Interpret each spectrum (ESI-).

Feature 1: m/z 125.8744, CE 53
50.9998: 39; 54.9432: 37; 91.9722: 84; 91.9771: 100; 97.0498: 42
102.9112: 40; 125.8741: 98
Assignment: Reads as inorganic or metal-containing ion. Observed at 9.4 min.

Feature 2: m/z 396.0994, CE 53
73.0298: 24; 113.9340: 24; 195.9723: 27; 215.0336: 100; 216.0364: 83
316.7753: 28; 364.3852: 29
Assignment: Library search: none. No formula scored well. Mass differences fit C6H12O6 to 216.0364. Observed at 9.5 min.

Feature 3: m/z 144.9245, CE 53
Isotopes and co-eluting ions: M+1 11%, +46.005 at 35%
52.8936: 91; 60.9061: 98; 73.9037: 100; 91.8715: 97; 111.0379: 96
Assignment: Reads as inorganic or metal-containing ion. Observed at 10.5 min.

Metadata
Sample origin: Rattus norvegicus
MS platform: Thermo Q Exactive Orbitrap
Material: serum
Health: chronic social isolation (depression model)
Time: 3 weeks treatment
Treatment: vehicle (saline)
This injection: group: Chronic social isolation; chromatography: HILIC; SeQuant ZIC-HILIC (150 x 2.1mm,5um)
Dataset: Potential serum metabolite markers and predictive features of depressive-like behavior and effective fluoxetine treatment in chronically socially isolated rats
